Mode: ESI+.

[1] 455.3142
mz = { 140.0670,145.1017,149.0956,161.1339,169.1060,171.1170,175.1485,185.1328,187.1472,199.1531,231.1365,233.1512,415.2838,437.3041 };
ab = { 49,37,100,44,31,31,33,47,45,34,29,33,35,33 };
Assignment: The ion is C29H43O4+. Some main peaks are unassigned, so the spectrum may be mixed. Elutes at 6.0 min.

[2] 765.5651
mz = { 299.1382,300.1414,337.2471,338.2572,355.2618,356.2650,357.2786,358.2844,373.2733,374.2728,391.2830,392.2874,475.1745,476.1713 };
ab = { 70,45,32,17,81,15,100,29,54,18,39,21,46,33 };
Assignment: Tentative composition C48H77O7+. This spectrum alone may not be enough to confirm it. Some main peaks are unassigned, so the spectrum may be mixed. Elutes at 6.0 min.

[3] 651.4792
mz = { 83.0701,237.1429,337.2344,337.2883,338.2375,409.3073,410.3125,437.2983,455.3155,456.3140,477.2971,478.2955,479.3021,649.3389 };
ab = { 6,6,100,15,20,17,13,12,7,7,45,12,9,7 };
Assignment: No confident formula. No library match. Elutes at 6.0 min.

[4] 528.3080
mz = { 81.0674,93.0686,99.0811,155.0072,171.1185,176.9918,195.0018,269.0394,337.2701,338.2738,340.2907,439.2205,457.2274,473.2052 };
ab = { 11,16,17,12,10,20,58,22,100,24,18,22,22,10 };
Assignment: Fragments with one fitting formula: 99.0811 C6H11O+. No confident formula. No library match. Elutes at 6.8 min.

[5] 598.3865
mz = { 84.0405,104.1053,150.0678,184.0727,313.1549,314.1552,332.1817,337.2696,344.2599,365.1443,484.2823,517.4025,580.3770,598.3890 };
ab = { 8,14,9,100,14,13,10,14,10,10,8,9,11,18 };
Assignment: Likely the lipid LPC 24:5 (C32H56NO7P, [M+H]+). Elutes at 7.3 min.
Peak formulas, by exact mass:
598.3890: C32H57NO7P+ (precursor)
580.3770: C32H55NO6P+ (loss of H2O)
484.2823: C25H43NO6P+
344.2599: C22H34NO2+
332.1817: C12H31NO7P+
314.1552: C22H20NO+
313.1549: C16H26O4P+
184.0727: C5H15NO4P+

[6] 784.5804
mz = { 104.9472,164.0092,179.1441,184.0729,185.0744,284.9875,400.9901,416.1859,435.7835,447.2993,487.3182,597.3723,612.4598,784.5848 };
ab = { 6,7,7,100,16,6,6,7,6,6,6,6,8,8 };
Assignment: Ion C44H83NO8P+, likely [M+H]+ of C44H82NO8P; structure open. Class: Glycerophospholipids. Elutes at 9.4 min.
Peak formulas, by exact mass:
784.5848: C44H83NO8P+ (precursor)
612.4598: C31H67NO8P+
487.3182: C26H48O6P+
184.0729: C5H15NO4P+
179.1441: C12H19O+

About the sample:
Source: Mus musculus
MS platform: maXis
Method: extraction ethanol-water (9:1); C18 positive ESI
Genotype: specific pathogen free
Health: healthy
Sex: female
Extract: ethanol-water (9:1)
Title: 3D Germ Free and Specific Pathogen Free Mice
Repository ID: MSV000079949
